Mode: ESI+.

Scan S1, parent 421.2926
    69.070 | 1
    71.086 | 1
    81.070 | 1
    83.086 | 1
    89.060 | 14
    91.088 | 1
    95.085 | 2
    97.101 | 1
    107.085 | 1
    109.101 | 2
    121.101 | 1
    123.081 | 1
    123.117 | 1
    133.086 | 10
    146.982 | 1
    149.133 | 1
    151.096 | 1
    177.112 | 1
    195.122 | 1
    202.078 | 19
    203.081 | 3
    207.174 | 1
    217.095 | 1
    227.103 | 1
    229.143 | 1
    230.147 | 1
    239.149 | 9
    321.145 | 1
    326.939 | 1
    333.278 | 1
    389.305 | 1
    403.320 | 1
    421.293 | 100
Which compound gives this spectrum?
Composition C23H42NaO5+; not identified further. Another ion of the same compound would help confirm this. RT 656 s.

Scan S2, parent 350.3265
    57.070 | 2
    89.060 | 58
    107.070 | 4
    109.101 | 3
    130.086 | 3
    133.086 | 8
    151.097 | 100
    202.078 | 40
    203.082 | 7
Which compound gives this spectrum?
Tentatively 2-[2-(2-tridecoxyethoxy)ethoxy]ethanol, CCCCCCCCCCCCCOCCOCCOCCO or a related isomer (C19H40O4, [M+NH4]+). RT 656 s.
Chance of each structure for C19H40O4 [M+NH4]+: 2-[2-(2-tridecoxyethoxy)ethoxy]ethanol, CCCCCCCCCCCCCOCCOCCOCCO, p=38%; 2-[2-(2-tridecan-2-yloxyethoxy)ethoxy]ethanol, CCCCCCCCCCCC(C)OCCOCCOCCO, p=5%; 2-[2-(2-tridecan-6-yloxyethoxy)ethoxy]ethanol, CCCCCCCC(CCCCC)OCCOCCOCCO, p=4%; other, p=53%
Annotated peaks: 151.097 = C6H15O4+ (C13H29N lost)

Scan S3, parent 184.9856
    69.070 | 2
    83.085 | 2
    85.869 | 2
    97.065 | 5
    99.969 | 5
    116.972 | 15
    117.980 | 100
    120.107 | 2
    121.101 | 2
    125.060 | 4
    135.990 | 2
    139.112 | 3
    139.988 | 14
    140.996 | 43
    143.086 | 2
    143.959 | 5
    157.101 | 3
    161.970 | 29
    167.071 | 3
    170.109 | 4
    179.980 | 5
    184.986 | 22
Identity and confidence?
Reads as inorganic or metal-containing ion. RT 659 s.

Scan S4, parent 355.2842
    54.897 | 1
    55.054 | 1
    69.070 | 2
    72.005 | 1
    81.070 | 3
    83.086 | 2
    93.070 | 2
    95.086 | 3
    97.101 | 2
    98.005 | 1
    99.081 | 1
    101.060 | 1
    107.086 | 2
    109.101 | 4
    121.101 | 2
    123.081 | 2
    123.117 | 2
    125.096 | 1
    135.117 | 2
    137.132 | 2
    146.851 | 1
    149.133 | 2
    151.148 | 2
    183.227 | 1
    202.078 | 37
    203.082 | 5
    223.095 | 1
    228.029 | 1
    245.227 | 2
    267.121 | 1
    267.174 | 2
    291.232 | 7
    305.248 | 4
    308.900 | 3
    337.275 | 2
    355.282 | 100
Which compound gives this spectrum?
Tentative composition C21H39O4+. The call may need more than this one scan. RT 654 s.

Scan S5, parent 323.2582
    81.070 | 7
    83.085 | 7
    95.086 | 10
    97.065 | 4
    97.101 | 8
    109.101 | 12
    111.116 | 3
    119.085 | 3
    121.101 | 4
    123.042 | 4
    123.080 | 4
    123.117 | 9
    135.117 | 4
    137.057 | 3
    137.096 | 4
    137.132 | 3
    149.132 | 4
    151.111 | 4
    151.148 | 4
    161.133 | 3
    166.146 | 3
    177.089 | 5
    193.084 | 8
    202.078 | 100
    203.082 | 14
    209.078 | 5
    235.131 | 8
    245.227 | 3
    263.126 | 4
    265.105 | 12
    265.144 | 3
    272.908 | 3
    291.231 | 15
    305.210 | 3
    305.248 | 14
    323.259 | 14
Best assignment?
C20H35O3+; most likely C20H34O3 as [M+H]+. No structure assigned. RT 657 s.

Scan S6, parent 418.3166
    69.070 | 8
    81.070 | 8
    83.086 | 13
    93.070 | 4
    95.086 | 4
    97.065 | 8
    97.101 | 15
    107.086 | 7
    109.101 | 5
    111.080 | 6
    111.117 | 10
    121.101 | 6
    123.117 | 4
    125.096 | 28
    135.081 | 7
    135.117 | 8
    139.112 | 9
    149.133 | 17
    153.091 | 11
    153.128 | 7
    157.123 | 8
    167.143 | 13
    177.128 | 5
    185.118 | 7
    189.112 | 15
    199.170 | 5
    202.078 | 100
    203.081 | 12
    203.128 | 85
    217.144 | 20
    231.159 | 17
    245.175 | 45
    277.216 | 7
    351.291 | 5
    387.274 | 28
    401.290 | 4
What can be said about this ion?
C22H44NO6+; most likely C22H40O6 as [M+NH4]+. No structure assigned. RT 653 s.
Annotated peaks: 401.290 = C22H41O6+ (NH3 lost); 387.274 = C21H39O6+ (CH5N lost); 245.175 = C13H25O4+ (C9H19NO2 lost); 231.159 = C12H23O4+ (C10H21NO2 lost); 217.144 = C11H21O4+; 203.128 = C10H19O4+; 199.170 = C12H23O2+; 189.112 = C9H17O4+; 185.118 = C10H17O3+; 177.128 = C12H17O+; 167.143 = C11H19O+; 157.123 = C9H17O2+; 153.128 = C10H17O+; 153.091 = C9H13O2+; 149.133 = C11H17+; 139.112 = C9H15O+; 135.117 = C10H15+; 135.081 = C9H11O+; 125.096 = C8H13O+; 123.117 = C9H15+; 121.101 = C9H13+; 111.117 = C8H15+; 111.080 = C7H11O+; 109.101 = C8H13+; 107.086 = C8H11+; 97.101 = C7H13+; 97.065 = C6H9O+; 95.086 = C7H11+; 93.070 = C7H9+; 83.086 = C6H11+; 81.070 = C6H9+; 69.070 = C5H9+

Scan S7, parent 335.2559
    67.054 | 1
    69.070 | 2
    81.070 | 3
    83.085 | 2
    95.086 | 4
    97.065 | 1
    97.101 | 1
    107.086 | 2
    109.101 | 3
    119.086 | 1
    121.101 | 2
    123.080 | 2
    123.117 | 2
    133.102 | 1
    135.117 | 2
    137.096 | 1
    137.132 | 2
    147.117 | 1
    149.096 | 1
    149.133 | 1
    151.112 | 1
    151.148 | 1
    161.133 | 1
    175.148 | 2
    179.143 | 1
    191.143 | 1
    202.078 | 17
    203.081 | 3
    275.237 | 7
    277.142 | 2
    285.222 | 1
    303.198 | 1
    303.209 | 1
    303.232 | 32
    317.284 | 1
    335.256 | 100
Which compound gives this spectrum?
Composition C19H36NaO3+; not identified further. Another ion of the same compound would help confirm this. RT 653 s.

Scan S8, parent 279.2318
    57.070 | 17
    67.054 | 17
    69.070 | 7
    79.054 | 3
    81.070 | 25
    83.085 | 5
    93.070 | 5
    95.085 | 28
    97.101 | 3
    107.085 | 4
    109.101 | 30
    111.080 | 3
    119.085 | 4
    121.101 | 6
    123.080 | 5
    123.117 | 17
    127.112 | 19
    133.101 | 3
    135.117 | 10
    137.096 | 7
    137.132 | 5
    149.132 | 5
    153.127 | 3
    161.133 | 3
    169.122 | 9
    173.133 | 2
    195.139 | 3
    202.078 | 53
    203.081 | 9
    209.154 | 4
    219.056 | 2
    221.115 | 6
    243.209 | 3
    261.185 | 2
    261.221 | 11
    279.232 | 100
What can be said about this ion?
Composition C18H31O2+; not identified further. RT 659 s.
Annotated peaks: 279.232 = C18H31O2+ precursor; 261.221 = C18H29O+ (H2O lost); 209.154 = C13H21O2+ (C5H10 lost); 195.139 = C12H19O2+ (C6H12 lost); 169.122 = C10H17O2+ (C8H14 lost); 161.133 = C12H17+ (C6H14O2 lost); 153.127 = C10H17O+ (C8H14O lost); 149.132 = C11H17+ (C7H14O2 lost); 137.132 = C10H17+ (C8H14O2 lost); 137.096 = C9H13O+ (C9H18O lost); 135.117 = C10H15+ (C8H16O2 lost); 133.101 = C10H13+ (C8H18O2 lost); 127.112 = C8H15O+ (C10H16O lost); 123.117 = C9H15+ (C9H16O2 lost); 123.080 = C8H11O+ (C10H20O lost); 121.101 = C9H13+ (C9H18O2 lost); 119.085 = C9H11+ (C9H20O2 lost); 111.080 = C7H11O+ (C11H20O lost); 109.101 = C8H13+ (C10H18O2 lost); 107.085 = C8H11+ (C10H20O2 lost); 97.101 = C7H13+ (C11H18O2 lost); 95.085 = C7H11+ (C11H20O2 lost); 93.070 = C7H9+ (C11H22O2 lost); 83.085 = C6H11+ (C12H20O2 lost); 81.070 = C6H9+ (C12H22O2 lost); 79.054 = C6H7+; 69.070 = C5H9+; 67.054 = C5H7+; 57.070 = C4H9+

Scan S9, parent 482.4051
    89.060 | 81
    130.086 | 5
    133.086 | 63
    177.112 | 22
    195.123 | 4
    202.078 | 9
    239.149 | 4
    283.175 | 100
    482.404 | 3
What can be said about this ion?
C25H56NO7+; most likely C25H52O7 as [M+NH4]+. No structure assigned. Likely class: Organooxygen compounds. RT 653 s.
Chance of each structure for C25H52O7 [M+NH4]+: CCCCCCCCCCCCCOCCOCCOCCOCCOCCOCCO, p=27%; CCCCCCCCCCCC(C)OCCOCCOCCOCCOCCOCCO (in silico), p=8%; other, p=65%
Annotated peaks: 482.404 = C25H56NO7+ precursor; 283.175 = C12H27O7+ (C13H29N lost); 239.149 = C10H23O6+; 195.123 = C8H19O5+

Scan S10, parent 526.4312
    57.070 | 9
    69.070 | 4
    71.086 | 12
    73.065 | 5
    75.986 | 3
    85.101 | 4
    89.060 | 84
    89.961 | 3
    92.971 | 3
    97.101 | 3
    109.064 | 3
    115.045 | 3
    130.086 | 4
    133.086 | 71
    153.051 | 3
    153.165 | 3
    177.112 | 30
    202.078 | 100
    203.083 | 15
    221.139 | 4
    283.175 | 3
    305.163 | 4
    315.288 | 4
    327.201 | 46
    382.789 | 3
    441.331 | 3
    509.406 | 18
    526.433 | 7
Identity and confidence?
C27H60NO8+; most likely C27H56O8 as [M+NH4]+. No structure assigned. RT 660 s.
Chance of each structure for C27H56O8 [M+NH4]+: CCCCCCCCCCCC(C)OCCOCCOCCOCCOCCOCCOCCO (in silico), p=8%; CCCCCCCCCCCCCOCCOCCOCCOCCOCCOCCOCCO, p=5%; other, p=87%
Annotated peaks: 526.433 = C27H60NO8+ precursor; 509.406 = C27H57O8+ (NH3 lost); 327.201 = C14H31O8+ (C13H29N lost); 85.101 = C6H13+; 73.065 = C4H9O+; 71.086 = C5H11+; 69.070 = C5H9+; 57.070 = C4H9+

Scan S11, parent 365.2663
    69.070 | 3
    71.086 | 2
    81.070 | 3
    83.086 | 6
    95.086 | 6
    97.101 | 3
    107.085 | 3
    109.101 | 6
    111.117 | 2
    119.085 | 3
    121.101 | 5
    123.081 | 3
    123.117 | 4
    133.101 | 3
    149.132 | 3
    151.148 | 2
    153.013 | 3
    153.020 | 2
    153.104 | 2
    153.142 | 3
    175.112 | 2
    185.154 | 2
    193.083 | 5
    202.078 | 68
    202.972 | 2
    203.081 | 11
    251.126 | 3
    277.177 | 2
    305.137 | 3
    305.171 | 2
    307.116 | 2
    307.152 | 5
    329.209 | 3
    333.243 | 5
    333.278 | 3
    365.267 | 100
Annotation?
Composition C20H38NaO4+; not identified further. Another ion of the same compound would help confirm this. RT 653 s.

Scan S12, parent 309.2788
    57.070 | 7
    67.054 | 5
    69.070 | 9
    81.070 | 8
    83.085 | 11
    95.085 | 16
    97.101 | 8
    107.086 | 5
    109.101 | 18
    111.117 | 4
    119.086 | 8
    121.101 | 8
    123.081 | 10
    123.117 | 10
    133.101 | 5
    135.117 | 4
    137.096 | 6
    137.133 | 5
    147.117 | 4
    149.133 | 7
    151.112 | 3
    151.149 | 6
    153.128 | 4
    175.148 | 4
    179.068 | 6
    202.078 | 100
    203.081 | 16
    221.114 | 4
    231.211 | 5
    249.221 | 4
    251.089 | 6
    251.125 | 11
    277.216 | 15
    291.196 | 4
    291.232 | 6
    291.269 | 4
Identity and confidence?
C20H37O2+; most likely C20H36O2 as [M+H]+. No structure assigned. RT 658 s.

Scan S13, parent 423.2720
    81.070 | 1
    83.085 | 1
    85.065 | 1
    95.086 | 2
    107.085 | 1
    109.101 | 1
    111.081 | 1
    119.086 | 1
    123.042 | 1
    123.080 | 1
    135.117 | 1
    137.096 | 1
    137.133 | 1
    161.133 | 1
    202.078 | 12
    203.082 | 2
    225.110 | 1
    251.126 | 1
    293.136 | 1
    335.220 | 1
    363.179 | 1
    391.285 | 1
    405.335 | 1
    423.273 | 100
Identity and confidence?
Composition C22H40NaO6+; not identified further. Another ion of the same compound would help confirm this. RT 652 s.

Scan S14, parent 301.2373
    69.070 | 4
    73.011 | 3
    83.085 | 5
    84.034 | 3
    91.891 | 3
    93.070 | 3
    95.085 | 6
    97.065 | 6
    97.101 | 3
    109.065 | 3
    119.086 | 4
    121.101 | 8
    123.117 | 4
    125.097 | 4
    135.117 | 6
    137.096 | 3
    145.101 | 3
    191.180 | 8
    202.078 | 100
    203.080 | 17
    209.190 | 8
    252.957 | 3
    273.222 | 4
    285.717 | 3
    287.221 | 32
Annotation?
Composition C17H33O4+; not identified further. Another ion of the same compound would help confirm this. Some main peaks are unassigned, so the spectrum may be mixed. RT 655 s.

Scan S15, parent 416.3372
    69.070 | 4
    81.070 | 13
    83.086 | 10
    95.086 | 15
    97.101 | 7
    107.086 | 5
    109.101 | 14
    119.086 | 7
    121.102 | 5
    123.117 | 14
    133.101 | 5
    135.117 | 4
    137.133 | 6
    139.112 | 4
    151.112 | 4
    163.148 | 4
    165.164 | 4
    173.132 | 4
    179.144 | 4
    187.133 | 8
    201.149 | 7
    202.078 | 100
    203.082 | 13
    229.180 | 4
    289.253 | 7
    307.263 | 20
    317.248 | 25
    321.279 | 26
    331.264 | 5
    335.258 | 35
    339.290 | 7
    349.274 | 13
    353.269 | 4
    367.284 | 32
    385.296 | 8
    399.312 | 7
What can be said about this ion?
C23H46NO5+; most likely C23H42O5 as [M+NH4]+. No structure assigned. RT 657 s.
Annotated peaks: 399.312 = C23H43O5+ (NH3 lost); 367.284 = C22H39O4+ (CH7NO lost); 349.274 = C22H37O3+ (CH9NO2 lost); 339.290 = C21H39O3+ (C2H7NO2 lost); 335.258 = C21H35O3+ (C2H11NO2 lost); 331.264 = C22H35O2+ (CH11NO3 lost); 321.279 = C21H37O2+ (C2H9NO3 lost); 317.248 = C21H33O2+ (C2H13NO3 lost); 307.263 = C20H35O2+ (C3H11NO3 lost); 289.253 = C20H33O+ (C3H13NO4 lost); 201.149 = C11H21O3+; 187.133 = C10H19O3+; 179.144 = C12H19O+; 163.148 = C12H19+; 139.112 = C9H15O+; 137.133 = C10H17+; 135.117 = C10H15+; 133.101 = C10H13+; 123.117 = C9H15+; 121.102 = C9H13+; 119.086 = C9H11+; 109.101 = C8H13+; 107.086 = C8H11+; 97.101 = C7H13+; 95.086 = C7H11+; 83.086 = C6H11+; 81.070 = C6H9+

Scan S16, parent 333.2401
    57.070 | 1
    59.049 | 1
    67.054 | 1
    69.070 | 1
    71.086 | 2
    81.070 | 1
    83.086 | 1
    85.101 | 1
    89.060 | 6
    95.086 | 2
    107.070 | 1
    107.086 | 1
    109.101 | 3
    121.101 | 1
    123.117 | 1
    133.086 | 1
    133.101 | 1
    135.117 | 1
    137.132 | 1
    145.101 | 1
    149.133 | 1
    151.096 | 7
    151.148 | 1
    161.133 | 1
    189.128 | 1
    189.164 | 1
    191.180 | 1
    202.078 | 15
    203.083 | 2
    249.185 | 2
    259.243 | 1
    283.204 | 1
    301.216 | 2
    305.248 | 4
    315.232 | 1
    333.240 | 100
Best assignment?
Composition C19H34NaO3+; not identified further. Another ion of the same compound would help confirm this. RT 659 s.

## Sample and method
Listed for the study as a whole: Synechococcus, environmental samples
MS platform: Orbitrap Exploris 480
Sample metadata: method: Pos mode, MS2, Orbitrap Exploris 480, C18; material: marine DOM extract only
Study: DOM Interlab Ring Trial LCMS - Lab 26
